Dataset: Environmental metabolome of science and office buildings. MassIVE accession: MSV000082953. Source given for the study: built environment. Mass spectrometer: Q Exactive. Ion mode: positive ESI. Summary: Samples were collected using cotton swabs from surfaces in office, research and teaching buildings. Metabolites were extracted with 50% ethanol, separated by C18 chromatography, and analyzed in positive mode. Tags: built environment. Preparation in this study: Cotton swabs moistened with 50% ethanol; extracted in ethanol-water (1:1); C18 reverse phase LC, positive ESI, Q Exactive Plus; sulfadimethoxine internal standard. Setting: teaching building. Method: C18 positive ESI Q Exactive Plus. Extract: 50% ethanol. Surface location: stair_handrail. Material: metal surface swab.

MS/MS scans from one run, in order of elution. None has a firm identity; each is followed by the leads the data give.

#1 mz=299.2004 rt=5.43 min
ion 69.0699: 34 (C5H9+), ion 74.0600: 51, ion 81.0699: 37 (C6H9+), ion 95.0855: 48 (C7H11+), ion 99.0916: 100
ion 109.1011: 35 (C8H13+), ion 117.1021: 35, ion 121.1011: 38 (C9H13+), ion 145.1011: 388 (C11H13+), ion 299.2002: 1000 (C20H27O2+ precursor)
Best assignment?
Tentative composition C20H27O2+. Confidence 0.86.
Possible structures (probability): 5,6-epoxyretinoate, CC(C=CC12OC1(C)CCCC2(C)C)=CC=CC(C)=CC(=O)O as [M+H-H2O]+: 0.07; C=C1Cc2cc(O)ccc2C2CCC3(C)CC(C)(O)CC3C12 as [M+H]+: 0.05; C=C(C)C1CC=C(C)C(=O)C1C1C(=O)C(C)=CCC1C(=C)C as [M+H]+: 0.04; other: 0.84

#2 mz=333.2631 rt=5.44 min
ion 57.0702: 486 (C4H9+), ion 67.0543: 461 (C5H7+), ion 71.0856: 458 (C5H11+), ion 81.0699: 764 (C6H9+), ion 93.0699: 470 (C7H9+)
ion 95.0855: 1000 (C7H11+), ion 109.1011: 719 (C8H13+), ion 173.1171: 450 (C9H17O3+), ion 188.1280: 773, ion 279.2317: 767 (C18H31O2+ loss of 3 H2O)
Identity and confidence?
Tentative composition C18H37O5+. A better scan would help confirm this. Confidence 0.72.

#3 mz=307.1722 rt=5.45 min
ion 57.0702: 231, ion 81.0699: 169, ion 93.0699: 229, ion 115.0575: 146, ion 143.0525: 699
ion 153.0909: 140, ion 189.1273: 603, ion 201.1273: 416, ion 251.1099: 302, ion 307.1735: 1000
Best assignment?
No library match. Formula candidates: C18H27O2S+, score 0.72. Under C18H27O2S+: main product ions: 251.1099 C14H19O2S+, 201.1273 C14H17O+, 189.1273 C13H17O+, 153.0909 C9H13O2+, 143.0525 C7H11OS+, 115.0575 C6H11S+, 93.0699 C7H9+, 81.0699 C6H9+, 57.0702 C4H9+. Mass differences fit C4H8 to 251.1099.

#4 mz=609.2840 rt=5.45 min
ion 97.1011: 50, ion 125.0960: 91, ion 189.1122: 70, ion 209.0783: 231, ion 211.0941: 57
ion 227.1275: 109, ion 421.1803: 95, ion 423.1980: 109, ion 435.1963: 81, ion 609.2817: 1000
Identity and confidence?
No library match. No confident formula. Fragments with one fitting formula: 125.0960 C8H13O+, 97.1011 C7H13+.

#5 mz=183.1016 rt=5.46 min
ion 95.0491: 562 (C6H7O+ loss of C4H8O2), ion 113.9637: 826, ion 123.0440: 1000 (C7H7O2+ loss of C3H8O), ion 123.0803: 599 (C8H11O+ loss of C2H4O2), ion 125.0597: 685 (C7H9O2+ loss of C3H6O)
ion 131.9742: 505, ion 137.0961: 497 (C9H13O+ loss of CH2O2), ion 155.0702: 458 (C8H11O3+ loss of C2H4), ion 165.0909: 810 (C10H13O2+ loss of H2O), ion 183.1014: 473 (C10H15O3+ precursor)
What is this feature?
C10H15O3+; most likely C10H14O3 as [M+H]+. No structure assigned. Confidence 0.80.

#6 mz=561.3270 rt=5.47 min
ion 83.0854: 591 (C6H11+), ion 97.1011: 557 (C7H13+), ion 111.0804: 358 (C7H11O+), ion 125.0960: 932 (C8H13O+), ion 175.0964: 635 (C8H15O4+)
ion 189.1120: 1000 (C9H17O4+), ion 213.1119: 499 (C11H17O4+), ion 227.1275: 814 (C12H19O4+), ion 355.2110: 416 (C19H31O6+), ion 373.2216: 430 (C19H33O7+)
What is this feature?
Tentative composition C28H49O11+.

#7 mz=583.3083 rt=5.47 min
ion 97.1011: 37 (C7H13+), ion 125.0960: 54 (C8H13O+), ion 189.1120: 40 (C9H17O4+), ion 197.0784: 43 (C8H14NaO4+), ion 211.0939: 70 (C9H16NaO4+)
ion 227.1275: 57 (C12H19O4+), ion 395.2034: 136 (C19H32NaO7+), ion 409.2189: 79 (C20H34NaO7+), ion 423.1975: 56 (C20H32NaO8+), ion 583.3078: 1000 (C28H48NaO11+ precursor)
What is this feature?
Tentative composition C28H48NaO11+. Confidence 0.57.

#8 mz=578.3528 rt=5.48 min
ion 83.0855: 486 (C6H11+), ion 125.0960: 874 (C8H13O+), ion 175.0964: 587 (C8H15O4+), ion 189.1120: 1000 (C9H17O4+), ion 213.1119: 548 (C11H17O4+)
ion 227.1276: 956 (C12H19O4+), ion 355.2111: 520 (C19H31O6+), ion 373.2216: 658 (C19H33O7+), ion 525.3049: 470 (C28H45O9+ loss of 2 H2O + NH3), ion 543.3163: 521 (C28H47O10+ loss of H2O + NH3)
Which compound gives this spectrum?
Tentative composition C28H52NO11+.

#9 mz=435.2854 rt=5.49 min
ion 57.0702: 49 (C4H9+), ion 71.0856: 85 (C5H11+), ion 81.0699: 77 (C6H9+), ion 85.1011: 44 (C6H13+), ion 95.0855: 83 (C7H11+)
ion 121.0396: 101 (C6H5N2O+), ion 139.0501: 869 (C6H7N2O2+), ion 155.1430: 57 (C10H19O+), ion 417.2734: 46 (C24H37N2O4+ loss of H2O), ion 435.2840: 1000 (C24H39N2O5+ precursor)
Best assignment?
Tentative composition C24H39N2O5+. A better scan would help confirm this. Confidence 0.79.

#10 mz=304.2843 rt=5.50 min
ion 56.0498: 56 (C3H6N+), ion 57.0701: 72 (C4H9+), ion 58.0654: 64 (C3H8N+), ion 71.0856: 67 (C5H11+), ion 74.0600: 112 (C3H8NO+)
ion 113.0596: 1000 (C6H9O2+), ion 114.0630: 47, ion 122.0811: 274 (C4H12NO3+), ion 287.2029: 46, ion 304.2845: 575 (C17H38NO3+ precursor)
Which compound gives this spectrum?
Tentatively N,N-bis(2-hydroxyethyl)tridecan-1-amine oxide, CCCCCCCCCCCCC[N+]([O-])(CCO)CCO or a related isomer (C17H37NO3, [M+H]+). Confidence 0.59.
Possible structures for C17H37NO3 [M+H]+ (probability): N,N-bis(2-hydroxyethyl)tridecan-1-amine oxide, CCCCCCCCCCCCC[N+]([O-])(CCO)CCO: 0.59; other: 0.41

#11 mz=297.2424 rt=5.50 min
ion 67.0543: 509 (C5H7+), ion 69.0699: 382 (C5H9+), ion 81.0699: 864 (C6H9+), ion 93.0699: 384 (C7H9+), ion 95.0855: 1000 (C7H11+)
ion 109.1011: 612 (C8H13+), ion 121.1011: 479 (C9H13+), ion 135.1167: 391 (C10H15+), ion 256.2634: 429, ion 279.2314: 749 (C18H31O2+ loss of H2O)
What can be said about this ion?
A weak lead: FA 18:1;O2, C18H34O4, [M+H-H2O]+. Confidence 0.53.

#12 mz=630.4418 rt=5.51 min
ion 59.0494: 783 (C3H7O+), ion 89.0596: 38, ion 103.0753: 114 (C5H11O2+), ion 117.0909: 152 (C6H13O2+), ion 125.0961: 38
ion 131.0702: 1000 (C6H11O3+), ion 171.1378: 83 (C10H19O2+), ion 175.1328: 61 (C9H19O3+), ion 189.1123: 92 (C9H17O4+), ion 227.1274: 38
Best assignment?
Tentative composition C30H64NO12+. Confidence 0.56.

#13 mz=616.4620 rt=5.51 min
ion 57.0338: 74 (C3H5O+), ion 59.0494: 1000 (C3H7O+), ion 60.0527: 15, ion 99.0804: 23, ion 101.0961: 18
ion 115.0753: 45 (C6H11O2+), ion 117.0909: 453 (C6H13O2+), ion 175.1328: 193 (C9H19O3+), ion 233.1746: 75 (C12H25O4+), ion 291.2165: 20
What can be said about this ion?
[M+NH4]+ of C30H62O11, probably PPG (10), CC(O)COC(C)COC(C)COC(C)COC(C)COC(C)COC(C)COC(C)COC(C)COC(C)CO. Likely class: Organooxygen compounds. Confidence 0.81.
Possible structures for C30H62O11 [M+NH4]+ (probability): PPG (10), CC(O)COC(C)COC(C)COC(C)COC(C)COC(C)COC(C)COC(C)COC(C)COC(C)CO: 0.81; CC(O)COC(C)COC(C)COC(C)COC(C)COCC(C)OCC(C)OCC(C)OCC(C)OCC(C)O: 0.06; other: 0.13

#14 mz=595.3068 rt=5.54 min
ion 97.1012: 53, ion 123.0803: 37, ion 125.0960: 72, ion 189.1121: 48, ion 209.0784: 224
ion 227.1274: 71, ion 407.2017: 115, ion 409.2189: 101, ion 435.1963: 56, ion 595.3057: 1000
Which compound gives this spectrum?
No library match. No confident formula. Fragments with one fitting formula: 125.0960 C8H13O+, 123.0803 C8H11O+, 97.1012 C7H13+.

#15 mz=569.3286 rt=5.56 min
ion 97.1011: 76 (C7H13+), ion 107.0855: 34 (C8H11+), ion 125.0960: 97 (C8H13O+), ion 183.0992: 51 (C8H16NaO3+), ion 189.1121: 46 (C9H17O4+)
ion 211.0939: 57 (C9H16NaO4+), ion 227.1275: 61 (C12H19O4+), ion 381.2247: 141 (C19H34NaO6+), ion 409.2191: 165 (C20H34NaO7+), ion 569.3293: 1000 (C28H50NaO10+ precursor)
Best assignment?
Tentative composition C28H50NaO10+.
